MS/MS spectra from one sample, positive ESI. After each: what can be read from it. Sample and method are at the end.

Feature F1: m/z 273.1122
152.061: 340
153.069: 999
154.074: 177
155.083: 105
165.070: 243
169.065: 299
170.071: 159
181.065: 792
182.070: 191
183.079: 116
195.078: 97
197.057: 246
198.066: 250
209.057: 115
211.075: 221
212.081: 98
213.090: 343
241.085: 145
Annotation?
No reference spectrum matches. Tentative formulas, best first: C16H17O4+ (40% of fragment height). Top candidate: [M+H]+ of C16H16O4. Assuming C16H17O4+: fragments: 241.085 C15H13O3+, 213.090 C14H13O2+, 211.075 C14H11O2+, 183.079 C13H11O+, 181.065 C13H9O+, 169.065 C12H9O+, 165.070 C13H9+, 153.069 C12H9+. Mass differences fit CH4O to 241.085, C2H4O2 to 213.090. Retention 5.2 min.

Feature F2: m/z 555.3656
191.002: 31
239.237: 87 = C16H31O+
313.272: 186 = C19H37O3+
314.277: 49
495.340: 77
496.350: 48 = C30H49NaO4+•
553.306: 32
553.341: 44
555.367: 999 = precursor
Best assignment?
Best ion formula, uncertain: C32H52NaO6+. Retention 6.8 min.

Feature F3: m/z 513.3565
121.102: 70 = C9H13+
135.117: 151 = C10H15+
149.131: 123
177.163: 64
189.161: 119
217.195: 85 = C16H25+
253.193: 61
271.205: 84 = C19H27O+
331.227: 147 = C21H31O3+
339.287: 116
359.257: 67 = C23H35O3+
411.327: 229 = C28H43O2+
453.339: 272
454.340: 55
471.347: 999 = C30H47O4+ loss of C2H2O
472.355: 88
511.340: 432
513.354: 216 = precursor
Best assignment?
Best ion formula, uncertain: C32H49O5+. Retention 7.1 min.
Possible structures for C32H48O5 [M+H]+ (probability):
CC(=O)OC1=CCC2(C)C(CCC3(C)C2C(=O)CC2C4CC(C)(C(=O)O)CCC4(C)CCC23C)C1(C)C, p=10%
CC(=O)C1(O)CCC2(C)C(CCC3(C)C2C(=O)C=C2C4CC(C)(C(=O)O)CCC4(C)CCC23C)C1(C)C, p=4%
other, p=86%

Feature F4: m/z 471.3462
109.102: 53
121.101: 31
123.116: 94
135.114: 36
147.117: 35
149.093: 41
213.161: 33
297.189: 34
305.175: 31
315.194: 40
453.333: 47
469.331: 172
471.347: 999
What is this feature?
The ion is C30H47O4+. Retention 7.5 min.

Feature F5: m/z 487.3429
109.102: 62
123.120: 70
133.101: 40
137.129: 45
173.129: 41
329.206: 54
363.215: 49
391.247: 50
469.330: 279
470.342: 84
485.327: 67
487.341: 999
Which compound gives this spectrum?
Best ion formula, uncertain: C30H47O5+. Retention 7.7 min.

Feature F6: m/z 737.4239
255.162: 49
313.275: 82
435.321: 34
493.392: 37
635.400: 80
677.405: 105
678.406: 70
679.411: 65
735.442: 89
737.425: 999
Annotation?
Best ion formula, uncertain: C41H62NaO10+. Retention 8.1 min.

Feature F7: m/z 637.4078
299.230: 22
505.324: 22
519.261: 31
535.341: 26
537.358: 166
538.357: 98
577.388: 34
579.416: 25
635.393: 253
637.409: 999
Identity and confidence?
Ion C37H58NaO7+, likely [M+Na]+ of C37H58O7; structure open. Retention 8.2 min.

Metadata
Source given for the study: food metagenome
Instrument: maXis
Material: Oolong tea
Method: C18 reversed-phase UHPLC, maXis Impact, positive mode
Extract: ethanol
Data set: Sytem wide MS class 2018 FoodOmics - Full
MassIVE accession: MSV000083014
